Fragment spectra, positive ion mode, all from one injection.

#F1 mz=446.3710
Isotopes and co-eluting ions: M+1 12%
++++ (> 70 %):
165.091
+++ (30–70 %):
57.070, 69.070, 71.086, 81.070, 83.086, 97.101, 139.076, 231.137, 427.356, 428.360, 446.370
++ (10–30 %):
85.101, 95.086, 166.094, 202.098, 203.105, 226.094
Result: Precursor loses H2O to 428.360. Ion formula probably C29H49O3+. What was isolated is the M+1 isotope of that ion. Elutes at 5.6 min. Collision energy 30.

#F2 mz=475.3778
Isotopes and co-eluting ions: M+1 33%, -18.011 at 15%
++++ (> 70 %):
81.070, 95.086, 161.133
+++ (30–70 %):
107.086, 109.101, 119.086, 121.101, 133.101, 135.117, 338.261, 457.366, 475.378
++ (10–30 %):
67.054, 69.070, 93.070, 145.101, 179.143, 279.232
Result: Precursor loses H2O to 457.366. Main product ions: 161.133 C12H17+, 95.086 C7H11+. Ion formula probably C30H51O4+. Elutes at 5.5 min. Collision energy 30.

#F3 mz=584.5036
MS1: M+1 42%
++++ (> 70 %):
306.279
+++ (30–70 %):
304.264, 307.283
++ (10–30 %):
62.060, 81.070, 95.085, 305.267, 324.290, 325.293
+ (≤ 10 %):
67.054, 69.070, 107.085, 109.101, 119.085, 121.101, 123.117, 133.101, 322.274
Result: Ion formula probably C38H66NO3+. Elutes at 5.6 min. Collision energy 30.
Structure candidates for C38H65NO3 [M+H]+, most likely first: CCC=CCC=CCC=CCCCCCCCC(=O)OCCNC(=O)CCCCCCCC=CCC=CCCCCC (in silico): 10%; CCC=CCC=CCC=CCCCCCCCC(=O)N(CCO)C(=O)CCCCCCCC=CCC=CCCCCC (in silico): 5%; not listed: 85%

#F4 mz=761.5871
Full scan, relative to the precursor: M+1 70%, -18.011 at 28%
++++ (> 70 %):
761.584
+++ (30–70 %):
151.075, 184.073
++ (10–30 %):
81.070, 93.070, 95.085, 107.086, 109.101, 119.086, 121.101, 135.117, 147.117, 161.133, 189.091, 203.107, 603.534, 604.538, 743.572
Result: Ion formula probably C42H83NO8P+. Likely class: Glycerophospholipids. What was isolated is the M+1 isotope of that ion. Elutes at 5.7 min. Collision energy 30.

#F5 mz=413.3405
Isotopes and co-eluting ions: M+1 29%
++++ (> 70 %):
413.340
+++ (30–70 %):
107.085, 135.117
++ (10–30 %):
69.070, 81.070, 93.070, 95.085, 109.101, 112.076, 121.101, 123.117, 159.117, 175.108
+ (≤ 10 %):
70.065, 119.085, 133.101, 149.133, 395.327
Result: Fragments with one fitting formula: 135.117 C10H15+, 107.085 C8H11+, 93.070 C7H9+. No formula scored well. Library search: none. Elutes at 5.3 min. Collision energy 30.

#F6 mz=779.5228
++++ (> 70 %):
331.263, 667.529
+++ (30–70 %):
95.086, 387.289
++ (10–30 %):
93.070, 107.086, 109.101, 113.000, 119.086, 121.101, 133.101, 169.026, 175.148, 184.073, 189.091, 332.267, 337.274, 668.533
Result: Fragments with one fitting formula: 121.101 C9H13+, 109.101 C8H13+, 95.086 C7H11+. No formula scored well. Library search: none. The spectrum may be mixed. Elutes at 5.7 min. Collision energy 30.

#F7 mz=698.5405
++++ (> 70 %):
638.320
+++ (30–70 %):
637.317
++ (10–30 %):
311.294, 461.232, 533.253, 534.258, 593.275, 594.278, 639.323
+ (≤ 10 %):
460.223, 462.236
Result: Ion formula C36H76NO11+; adduct and structure open. Another ion of the same compound would help confirm this. The spectrum may be mixed. Elutes at 5.3 min. Collision energy 30.

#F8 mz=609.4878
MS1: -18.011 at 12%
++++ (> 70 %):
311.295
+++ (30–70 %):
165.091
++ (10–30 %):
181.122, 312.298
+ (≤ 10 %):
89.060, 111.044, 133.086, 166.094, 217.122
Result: Fragments with one fitting formula: 89.060 C4H9O2+. No formula scored well. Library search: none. Elutes at 5.3 min. Collision energy 30.

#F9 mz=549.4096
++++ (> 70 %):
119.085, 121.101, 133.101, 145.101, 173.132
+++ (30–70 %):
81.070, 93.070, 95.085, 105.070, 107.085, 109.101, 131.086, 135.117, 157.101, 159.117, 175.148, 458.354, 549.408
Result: Fragments with one fitting formula: 173.132 C13H17+, 145.101 C11H13+, 119.085 C9H11+. No formula scored well. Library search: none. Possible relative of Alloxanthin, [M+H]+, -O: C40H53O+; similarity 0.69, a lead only. The spectrum may be mixed. Elutes at 5.4 min. Collision energy 30.

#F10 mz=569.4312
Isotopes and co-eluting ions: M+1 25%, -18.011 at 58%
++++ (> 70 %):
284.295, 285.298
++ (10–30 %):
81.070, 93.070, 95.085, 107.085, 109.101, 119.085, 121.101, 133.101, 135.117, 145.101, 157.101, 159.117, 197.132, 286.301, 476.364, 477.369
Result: Fragments with one fitting formula: 145.101 C11H13+, 133.101 C10H13+, 119.085 C9H11+. No formula scored well. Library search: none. Elutes at 5.4 min. Collision energy 30.

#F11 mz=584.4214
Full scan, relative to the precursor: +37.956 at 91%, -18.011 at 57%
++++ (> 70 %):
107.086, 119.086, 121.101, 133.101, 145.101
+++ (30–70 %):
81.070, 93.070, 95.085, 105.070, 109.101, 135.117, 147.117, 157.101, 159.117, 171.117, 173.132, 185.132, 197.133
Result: Fragments with one fitting formula: 145.101 C11H13+, 121.101 C9H13+, 119.086 C9H11+. No formula scored well. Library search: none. Elutes at 5.3 min. Collision energy 30.

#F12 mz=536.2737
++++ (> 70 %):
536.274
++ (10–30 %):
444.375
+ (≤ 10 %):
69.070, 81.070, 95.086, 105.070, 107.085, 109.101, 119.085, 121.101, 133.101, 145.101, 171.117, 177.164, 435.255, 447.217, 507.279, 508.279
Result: Precursor loses CO to 508.279. Fragments with one fitting formula: 121.101 C9H13+, 119.085 C9H11+, 95.086 C7H11+. No formula scored well. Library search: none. The spectrum may be mixed. Elutes at 5.6 min. Collision energy 30.

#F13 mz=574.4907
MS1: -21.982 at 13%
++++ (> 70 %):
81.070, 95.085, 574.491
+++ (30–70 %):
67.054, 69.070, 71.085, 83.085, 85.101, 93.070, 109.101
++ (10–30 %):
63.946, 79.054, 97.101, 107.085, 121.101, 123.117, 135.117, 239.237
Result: Fragments with one fitting formula: 95.085 C7H11+, 81.070 C6H9+, 67.054 C5H7+. No formula scored well. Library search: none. Elutes at 5.4 min. Collision energy 30.

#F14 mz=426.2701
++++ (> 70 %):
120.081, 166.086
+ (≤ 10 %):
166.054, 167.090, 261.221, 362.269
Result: Fragments with one fitting formula: 120.081 C8H10N+. Possible markers: 120.081 (phenylalanine immonium). No formula scored well. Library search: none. The spectrum may be mixed. Elutes at 5.3 min. Collision energy 30.

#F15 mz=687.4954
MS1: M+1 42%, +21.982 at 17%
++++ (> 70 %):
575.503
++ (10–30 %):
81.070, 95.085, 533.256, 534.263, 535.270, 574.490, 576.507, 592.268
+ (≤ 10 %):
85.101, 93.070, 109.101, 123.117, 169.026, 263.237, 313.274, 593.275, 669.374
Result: C38H72O8P+; most likely C38H71O8P as [M+H]+. No structure assigned. Elutes at 5.4 min. Collision energy 30.
Structure candidates for C38H71O8P [M+H]+, most likely first: CCCCCC=CCC=CCCCCCCCC(=O)OC(COC(=O)CCCCCCCCCCCCCCC)COP(=O)(O)OC: 19%; CCCCCCCC=CCCCCCCCC(=O)OCC(COP(=O)(O)OC)OC(=O)CCCCCCCC=CCCCCCCC: 8%; not listed: 73%

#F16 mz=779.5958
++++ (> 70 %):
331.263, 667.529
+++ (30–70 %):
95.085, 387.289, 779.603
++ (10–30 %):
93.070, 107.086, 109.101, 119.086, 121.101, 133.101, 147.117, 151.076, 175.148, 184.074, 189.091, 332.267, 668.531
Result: Fragments with one fitting formula: 109.101 C8H13+, 107.086 C8H11+, 95.085 C7H11+. No formula scored well. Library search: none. The spectrum may be mixed. Elutes at 5.7 min. Collision energy 30.

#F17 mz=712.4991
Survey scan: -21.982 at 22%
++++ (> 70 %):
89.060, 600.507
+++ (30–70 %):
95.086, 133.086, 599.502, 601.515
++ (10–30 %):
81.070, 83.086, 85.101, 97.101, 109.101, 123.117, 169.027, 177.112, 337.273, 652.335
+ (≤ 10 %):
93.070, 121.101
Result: C40H72O8P+; most likely C40H71O8P as [M+H]+. No structure assigned. What was isolated is the M+1 isotope of that ion. Elutes at 5.4 min. Collision energy 30.

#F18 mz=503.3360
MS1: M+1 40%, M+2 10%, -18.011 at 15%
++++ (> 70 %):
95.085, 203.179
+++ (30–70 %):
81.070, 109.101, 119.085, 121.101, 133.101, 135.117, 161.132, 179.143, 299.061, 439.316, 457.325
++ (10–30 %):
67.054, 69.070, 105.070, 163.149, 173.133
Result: Fragments with one fitting formula: 161.132 C12H17+, 95.085 C7H11+, 81.070 C6H9+. No formula scored well. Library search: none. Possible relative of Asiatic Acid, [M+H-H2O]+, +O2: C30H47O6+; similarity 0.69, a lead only. Elutes at 5.3 min. Collision energy 30.

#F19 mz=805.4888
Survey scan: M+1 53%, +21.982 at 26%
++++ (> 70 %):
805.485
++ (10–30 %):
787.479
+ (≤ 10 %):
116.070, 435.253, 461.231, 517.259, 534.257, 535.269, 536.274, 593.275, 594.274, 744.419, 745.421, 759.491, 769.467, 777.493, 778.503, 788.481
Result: Precursor loses H2O to 787.479, CO to 777.493. Fragments with one fitting formula: 116.070 C5H10NO2+. No formula scored well. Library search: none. Elutes at 5.5 min. Collision energy 30.

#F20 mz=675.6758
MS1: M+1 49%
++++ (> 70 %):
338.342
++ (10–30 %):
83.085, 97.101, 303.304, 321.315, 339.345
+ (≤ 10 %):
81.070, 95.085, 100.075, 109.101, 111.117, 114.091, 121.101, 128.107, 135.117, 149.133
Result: Ion formula probably C44H87N2O2+. Elutes at 5.6 min. Collision energy 30.

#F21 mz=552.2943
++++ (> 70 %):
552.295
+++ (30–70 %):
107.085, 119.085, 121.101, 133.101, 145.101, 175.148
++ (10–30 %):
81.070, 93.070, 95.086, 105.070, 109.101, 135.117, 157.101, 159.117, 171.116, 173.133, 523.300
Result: Fragments with one fitting formula: 145.101 C11H13+, 121.101 C9H13+, 119.085 C9H11+. Tentative formulas, best first: C32H42NO7+, score 0.55. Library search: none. The spectrum may be mixed. Elutes at 5.3 min. Collision energy 30.

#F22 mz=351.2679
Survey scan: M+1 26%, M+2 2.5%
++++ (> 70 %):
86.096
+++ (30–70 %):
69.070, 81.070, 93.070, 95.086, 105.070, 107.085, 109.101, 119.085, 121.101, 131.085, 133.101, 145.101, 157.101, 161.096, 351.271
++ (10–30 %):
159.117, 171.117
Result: Fragments with one fitting formula: 119.085 C9H11+, 109.101 C8H13+, 86.096 C5H12N+. Possible markers: 86.096 (leucine or isoleucine immonium). No formula scored well. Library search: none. Elutes at 5.5 min. Collision energy 30.

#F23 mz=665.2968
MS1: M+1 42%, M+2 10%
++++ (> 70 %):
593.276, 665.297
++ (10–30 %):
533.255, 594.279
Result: Precursor loses C5H8O4 to 533.255. Tentative formulas, best first: C32H50NaO11S+, score 0.50. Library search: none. Elutes at 5.4 min. Collision energy 30.

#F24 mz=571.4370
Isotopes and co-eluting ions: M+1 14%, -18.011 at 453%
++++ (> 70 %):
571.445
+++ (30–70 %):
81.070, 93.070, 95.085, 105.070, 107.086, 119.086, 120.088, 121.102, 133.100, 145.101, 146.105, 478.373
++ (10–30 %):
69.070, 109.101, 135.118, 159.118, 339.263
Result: Fragments with one fitting formula: 145.101 C11H13+, 119.086 C9H11+, 81.070 C6H9+. No formula scored well. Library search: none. Elutes at 5.3 min. Collision energy 30.

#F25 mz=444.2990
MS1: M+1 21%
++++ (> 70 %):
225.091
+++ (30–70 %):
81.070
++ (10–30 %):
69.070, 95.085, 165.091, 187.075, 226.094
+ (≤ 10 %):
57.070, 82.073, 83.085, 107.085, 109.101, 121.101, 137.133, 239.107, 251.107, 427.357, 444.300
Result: C31H39O2+; most likely C31H40O3 as [M+H-H2O]+. No structure assigned. What was isolated is the M+1 isotope of that ion. Elutes at 5.5 min. Collision energy 30.

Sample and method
Organism: Medicago sativa (alfalfa silage)
Mass spectrometer: Thermo Orbitrap Exploris 120
Sample: treatment: no inoculation (water spray control); material: alfalfa silage; method: positive mode; sample source: CK Silage; chromatography: Reversed phase; Phenomenex Kinetex HILIC (50 x 2.1 mm, 2.6 μm); factor: No inoculation
Title: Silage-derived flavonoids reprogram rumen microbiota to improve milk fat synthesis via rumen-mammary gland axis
